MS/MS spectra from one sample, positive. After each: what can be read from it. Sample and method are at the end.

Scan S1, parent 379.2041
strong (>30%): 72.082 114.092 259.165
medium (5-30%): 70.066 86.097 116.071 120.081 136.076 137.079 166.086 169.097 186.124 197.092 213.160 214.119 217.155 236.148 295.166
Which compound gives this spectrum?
By mass alone: 136.076 C8H10NO+, 120.081 C8H10N+, 116.071 C5H10NO2+, 114.092 C6H12NO+, 86.097 C5H12N+, 72.082 C4H10N+, 70.066 C4H8N+. Often a marker: 86.097 (leucine or isoleucine immonium), 70.066 (proline immonium); isomers are possible. Formula: undetermined. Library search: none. Retention 3.3 min.

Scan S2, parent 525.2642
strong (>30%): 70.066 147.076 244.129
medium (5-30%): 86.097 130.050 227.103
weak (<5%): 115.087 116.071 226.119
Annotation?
By mass alone: 147.076 C5H11N2O3+, 130.050 C5H8NO3+, 86.097 C5H12N+, 70.066 C4H8N+. Often a marker: 86.097 (leucine or isoleucine immonium), 70.066 (proline immonium); isomers are possible. Formula: undetermined. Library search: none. Retention 3.7 min.

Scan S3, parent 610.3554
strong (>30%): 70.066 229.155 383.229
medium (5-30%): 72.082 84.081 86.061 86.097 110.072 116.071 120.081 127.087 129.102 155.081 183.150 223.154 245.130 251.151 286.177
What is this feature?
By mass alone: 155.081 C7H11N2O2+, 129.102 C6H13N2O+, 127.087 C6H11N2O+, 116.071 C5H10NO2+, 110.072 C5H8N3+, 86.097 C5H12N+, 86.061 C4H8NO+, 70.066 C4H8N+. Often a marker: 86.097 (leucine or isoleucine immonium), 70.066 (proline immonium); isomers are possible. Formula: undetermined. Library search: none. Retention 4.6 min.

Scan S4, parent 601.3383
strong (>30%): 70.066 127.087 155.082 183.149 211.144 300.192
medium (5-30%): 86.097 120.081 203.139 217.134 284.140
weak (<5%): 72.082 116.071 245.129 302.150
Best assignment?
By mass alone: 155.082 C7H11N2O2+, 127.087 C6H11N2O+, 120.081 C8H10N+, 86.097 C5H12N+. Often a marker: 120.081 (phenylalanine immonium), 86.097 (leucine or isoleucine immonium); isomers are possible. Formula: undetermined. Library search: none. Retention 5.3 min.

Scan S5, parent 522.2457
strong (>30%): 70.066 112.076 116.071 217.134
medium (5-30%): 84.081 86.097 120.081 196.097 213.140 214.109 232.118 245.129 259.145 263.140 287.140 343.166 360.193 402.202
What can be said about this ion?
Mass differences fit C6H10O5 to 360.193. Peaks explained: 116.071 C5H10NO2+, 112.076 C6H10NO+, 70.066 C4H8N+. Likely formula C25H35N3O9 ([M+H]+, ion C25H36N3O9+). Confidence 0.86. Retention 5.5 min.
Possible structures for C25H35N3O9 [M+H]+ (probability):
- O=C(CN1CCCC1C(=O)NC(Cc1ccccc1)C(=O)N1CCCC1C(=O)O)C(O)C(O)C(O)CO (in silico), p=22%
- none of these, p=78%

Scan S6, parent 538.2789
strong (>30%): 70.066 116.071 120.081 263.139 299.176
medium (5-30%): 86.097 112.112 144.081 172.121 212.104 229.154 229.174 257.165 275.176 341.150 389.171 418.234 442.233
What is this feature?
Ion formula probably C26H40N3O9+. The call may need more than this one scan. Confidence 0.54. Retention 5.7 min.

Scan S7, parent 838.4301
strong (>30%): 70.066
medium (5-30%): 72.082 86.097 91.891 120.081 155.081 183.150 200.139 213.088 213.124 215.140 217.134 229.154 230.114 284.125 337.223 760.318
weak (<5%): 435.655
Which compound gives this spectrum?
By mass alone: 120.081 C8H10N+, 86.097 C5H12N+. Often a marker: 86.097 (leucine or isoleucine immonium); isomers are possible. Formula: undetermined. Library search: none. Retention 5.8 min.

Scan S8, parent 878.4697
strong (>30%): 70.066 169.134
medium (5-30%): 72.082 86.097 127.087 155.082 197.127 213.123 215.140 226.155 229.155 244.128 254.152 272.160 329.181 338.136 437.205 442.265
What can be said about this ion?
By mass alone: 169.134 C9H17N2O+, 155.082 C7H11N2O2+, 127.087 C6H11N2O+, 86.097 C5H12N+. Often a marker: 86.097 (leucine or isoleucine immonium); isomers are possible. Formula: undetermined. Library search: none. Retention 5.8 min.

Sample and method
Species: Bacteroides vulgatus
Acquired on: Q Exactive
Preparation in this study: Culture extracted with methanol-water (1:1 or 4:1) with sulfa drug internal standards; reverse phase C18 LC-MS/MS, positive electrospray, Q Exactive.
Time: 18 h
Strain: ATCC 8482
Treatment: chemical mixture added
Method: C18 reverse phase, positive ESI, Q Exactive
Extract: methanol-water 1:1
Title: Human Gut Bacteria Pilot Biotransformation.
Keywords: biotransformation, hamburger
